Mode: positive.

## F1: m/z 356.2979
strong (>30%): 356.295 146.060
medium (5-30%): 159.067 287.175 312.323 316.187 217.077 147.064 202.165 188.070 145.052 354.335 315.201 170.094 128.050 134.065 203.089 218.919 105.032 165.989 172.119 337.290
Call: Tentative formulas, best first: C24H38NO+ (score 0.34, explains 33%); C21H42NOS+ (score 0.14, explains 42%). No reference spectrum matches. RT = 13.4 min

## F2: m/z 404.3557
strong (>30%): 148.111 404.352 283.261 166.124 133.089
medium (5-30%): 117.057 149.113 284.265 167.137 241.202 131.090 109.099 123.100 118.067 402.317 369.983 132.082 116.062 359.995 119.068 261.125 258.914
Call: Tentative formulas, best first: C26H46NO2+ (score 0.63, explains 54%). The first would be C26H45NO2 as [M+H]+. Under C26H46NO2+: assigned ions: 283.261 C18H35O2+, 166.124 C10H16NO+, 148.111 C10H14N+, 132.082 C9H10N+. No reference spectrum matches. RT = 14.0 min

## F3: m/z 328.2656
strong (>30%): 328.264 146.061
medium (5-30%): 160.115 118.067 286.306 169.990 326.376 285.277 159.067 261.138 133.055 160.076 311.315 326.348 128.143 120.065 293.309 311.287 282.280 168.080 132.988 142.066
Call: By mass alone: 128.143 C8H18N+, 120.065 C4H10NO3+. No formula scored well. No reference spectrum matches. RT = 12.8 min

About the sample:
Species: Fusobacterium nucleatum
MS platform: maXis
This injection: material: biofilm extract
Study: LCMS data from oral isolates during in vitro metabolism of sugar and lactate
